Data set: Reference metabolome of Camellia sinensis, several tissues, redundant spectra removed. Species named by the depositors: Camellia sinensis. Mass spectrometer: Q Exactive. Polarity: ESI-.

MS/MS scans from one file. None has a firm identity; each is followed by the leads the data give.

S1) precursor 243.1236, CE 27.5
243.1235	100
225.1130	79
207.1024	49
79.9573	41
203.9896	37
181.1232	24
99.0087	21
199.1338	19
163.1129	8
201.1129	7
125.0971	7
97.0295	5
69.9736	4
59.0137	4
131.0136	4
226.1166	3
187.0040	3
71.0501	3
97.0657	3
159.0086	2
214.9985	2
Tentatively 4-Oxododecanedioic acid, O=C(O)CCCCCCCC(=O)CCC(=O)O (C12H20O5, [M-H]-).
Peaks:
59.0137: C2H3O2-
97.0295: C5H5O2-
99.0087: C4H3O3-
125.0971: C8H13O-
163.1129: C11H15O-
181.1232: C11H17O2-
199.1338: C11H19O3-
201.1129: C10H17O4-
207.1024: C12H15O3-
225.1130: C12H17O4-
243.1235: precursor
Structure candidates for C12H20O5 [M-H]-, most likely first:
4-Oxododecanedioic acid, O=C(O)CCCCCCCC(=O)CCC(=O)O, p=0.67
2,3,5,5-tetramethyl-4-oxooctanedioic acid, CC(C(=O)O)C(C)C(=O)C(C)(C)CCC(=O)O, p=0.04
none of these, p=0.29

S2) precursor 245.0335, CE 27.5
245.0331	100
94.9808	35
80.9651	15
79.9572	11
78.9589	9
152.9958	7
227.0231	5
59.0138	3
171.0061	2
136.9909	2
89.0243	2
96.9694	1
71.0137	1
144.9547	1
Best ion formula, uncertain: C6H13O8S-.
Peaks:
59.0138: C2H3O2-
80.9651: HO3S-
89.0243: C3H5O3-
94.9808: CH3O3S-
136.9909: C3H5O4S-
227.0231: C6H11O7S-
245.0331: precursor
Structure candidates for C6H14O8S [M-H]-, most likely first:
2,3,4,5,6-pentahydroxyhexane-1-sulfonic acid, O=S(=O)(O)CC(O)C(O)C(O)C(O)CO, p=0.34
none of these, p=0.66

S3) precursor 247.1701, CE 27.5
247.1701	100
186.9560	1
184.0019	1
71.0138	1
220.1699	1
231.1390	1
Best ion formula, uncertain: C16H23O2-.

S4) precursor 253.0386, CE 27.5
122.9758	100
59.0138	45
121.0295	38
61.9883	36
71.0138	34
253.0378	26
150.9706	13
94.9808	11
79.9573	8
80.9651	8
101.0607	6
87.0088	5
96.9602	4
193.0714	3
Ranked ion formulas (unconfirmed): C8H13O7S- 0.82; C11H10ClN2O3- 0.17. Under C8H13O7S-: assigned ions: 150.9706 C3H3O5S-, 122.9758 C2H3O4S-, 121.0295 C7H5O2-, 101.0607 C5H9O2-, 96.9602 HO4S-, 94.9808 CH3O3S-, 87.0088 C3H3O3-, 80.9651 HO3S-, 71.0138 C3H3O2-, 59.0138 C2H3O2-.

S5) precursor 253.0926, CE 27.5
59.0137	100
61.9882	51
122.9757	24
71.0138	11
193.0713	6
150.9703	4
Best ion formula, uncertain: C9H17O8-.
Peaks:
59.0137: C2H3O2-
71.0138: C3H3O2-
193.0713: C7H13O6-

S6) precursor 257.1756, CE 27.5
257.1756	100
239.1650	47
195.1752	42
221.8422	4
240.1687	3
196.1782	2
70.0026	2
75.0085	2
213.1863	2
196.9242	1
Probably FA 14:1;O2, C14H26O4, as [M-H]-.
Peaks:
75.0085: C2H3O3-
195.1752: C13H23O-
239.1650: C14H23O3-
257.1756: precursor

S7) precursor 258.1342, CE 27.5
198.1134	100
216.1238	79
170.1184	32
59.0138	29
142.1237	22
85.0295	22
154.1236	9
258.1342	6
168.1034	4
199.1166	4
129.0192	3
Best ion formula, uncertain: C12H20NO5-.
Peaks:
59.0138: C2H3O2-
85.0295: C4H5O2-
142.1237: C8H16NO-
154.1236: C9H16NO-
168.1034: C9H14NO2-
170.1184: C9H16NO2-
198.1134: C10H16NO3-
216.1238: C10H18NO4-
258.1342: precursor

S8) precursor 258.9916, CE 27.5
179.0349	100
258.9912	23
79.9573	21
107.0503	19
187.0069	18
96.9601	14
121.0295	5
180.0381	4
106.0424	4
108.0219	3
Best ion formula, uncertain: C9H7O7S-. The call may need more than this one scan.
Peaks:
96.9601: HO4S-
107.0503: C7H7O-
121.0295: C7H5O2-
179.0349: C9H7O4-
187.0069: C7H7O4S-
258.9912: precursor

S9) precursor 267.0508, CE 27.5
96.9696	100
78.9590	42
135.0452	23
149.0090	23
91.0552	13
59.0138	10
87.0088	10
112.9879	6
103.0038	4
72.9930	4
Likely formula C12H12O7 ([M-H]-, ion C12H11O7-). Some main peaks are unassigned, so the spectrum may be mixed.

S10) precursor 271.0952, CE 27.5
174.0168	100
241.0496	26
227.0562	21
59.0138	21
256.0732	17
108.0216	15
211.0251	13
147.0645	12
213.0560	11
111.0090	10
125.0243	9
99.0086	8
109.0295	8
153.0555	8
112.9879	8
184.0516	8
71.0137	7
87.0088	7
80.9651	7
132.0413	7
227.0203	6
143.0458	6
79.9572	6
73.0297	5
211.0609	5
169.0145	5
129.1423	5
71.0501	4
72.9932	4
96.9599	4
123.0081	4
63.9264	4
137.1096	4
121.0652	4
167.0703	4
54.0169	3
Ranked ion formulas (unconfirmed): C9H20O7P- 0.69. Under C9H20O7P-: assigned ions: 241.0496 C7H14O7P-, 153.0555 C8H9O3-, 125.0243 C6H5O3-, 112.9879 C4HO4-, 111.0090 C5H3O3-, 109.0295 C6H5O2-, 99.0086 C4H3O3-, 87.0088 C3H3O3-, 73.0297 C3H5O2-, 72.9932 C2HO3-, 71.0501 C4H7O-, 71.0137 C3H3O2-, 59.0138 C2H3O2-.

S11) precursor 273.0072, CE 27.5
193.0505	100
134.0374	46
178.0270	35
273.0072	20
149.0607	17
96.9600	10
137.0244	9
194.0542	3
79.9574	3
Tentatively ferulic acid 4-sulfate, COc1cc(C=CC(=O)O)ccc1OS(=O)(=O)O (C10H10O7S, [M-H]-). Class: Cinnamic acids and derivatives.
Peaks:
96.9600: HO4S-
134.0374: C8H6O2-•
137.0244: C7H5O3-
149.0607: C9H9O2-
178.0270: C9H6O4-•
193.0505: C10H9O4-
273.0072: precursor
Structure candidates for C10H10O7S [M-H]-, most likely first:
ferulic acid 4-sulfate, COc1cc(C=CC(=O)O)ccc1OS(=O)(=O)O, p=0.55
Isoferulic acid 3-sulfate, COc1ccc(C=CC(=O)O)cc1OS(=O)(=O)O, p=0.09
none of these, p=0.36

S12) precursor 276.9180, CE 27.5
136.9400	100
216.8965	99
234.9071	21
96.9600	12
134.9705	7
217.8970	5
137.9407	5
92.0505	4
Likely inorganic or metal-containing ion.

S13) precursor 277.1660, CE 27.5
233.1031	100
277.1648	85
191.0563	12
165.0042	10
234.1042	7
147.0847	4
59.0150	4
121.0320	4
Ranked ion formulas (unconfirmed): C13H25O6- 0.93. The first would be C13H26O6 as [M-H]-. Under C13H25O6-: peaks explained: 233.1031 C10H17O6-, 191.0563 C7H11O6-.

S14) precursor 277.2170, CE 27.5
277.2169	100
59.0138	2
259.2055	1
A weak lead: FA 18:3, C18H30O2, [M-H]-.
Peaks:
59.0138: C2H3O2-
277.2169: precursor

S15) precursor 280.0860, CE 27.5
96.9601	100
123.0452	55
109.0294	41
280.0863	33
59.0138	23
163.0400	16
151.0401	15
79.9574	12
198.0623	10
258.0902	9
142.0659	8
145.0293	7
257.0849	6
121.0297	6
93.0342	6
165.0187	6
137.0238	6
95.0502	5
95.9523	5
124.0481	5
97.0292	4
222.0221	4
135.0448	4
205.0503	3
Ranked ion formulas (unconfirmed): C10H18NO6S- 0.87. The first would be C10H19NO6S as [M-H]-. Under C10H18NO6S-: assigned ions: 163.0400 C9H7O3-, 151.0401 C8H7O3-, 145.0293 C9H5O2-, 142.0659 C10H8N-, 137.0238 C7H5O3-, 123.0452 C7H7O2-, 121.0297 C7H5O2-, 109.0294 C6H5O2-, 97.0292 C5H5O2-, 96.9601 HO4S-, 95.0502 C6H7O-, 93.0342 C6H5O-, 59.0138 C2H3O2-.

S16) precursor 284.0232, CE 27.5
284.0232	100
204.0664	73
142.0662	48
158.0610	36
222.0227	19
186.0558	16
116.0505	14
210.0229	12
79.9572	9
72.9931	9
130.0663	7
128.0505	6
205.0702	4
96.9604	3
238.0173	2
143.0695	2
[M-H]- of C11H11NO6S, probably 2-hydroxy-3-(1-sulfoindol-3-yl)propanoic acid, O=C(O)C(O)Cc1cn(S(=O)(=O)O)c2ccccc12. Class: Indoles and derivatives.
Peaks:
72.9931: C2HO3-
96.9604: HO4S-
116.0505: C8H6N-
128.0505: C9H6N-
130.0663: C9H8N-
142.0662: C10H8N-
158.0610: C10H8NO-
186.0558: C11H8NO2-
204.0664: C11H10NO3- from *n1cc(CC(O)C(=O)O)c2ccccc21
210.0229: C9H8NO3S- from *Cc1cn(S(=O)(=O)O)c2ccccc12
222.0227: C10H8NO3S-
284.0232: precursor
Structure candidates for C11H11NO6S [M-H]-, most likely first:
2-hydroxy-3-(1-sulfoindol-3-yl)propanoic acid, O=C(O)C(O)Cc1cn(S(=O)(=O)O)c2ccccc12, p=0.74
none of these, p=0.26
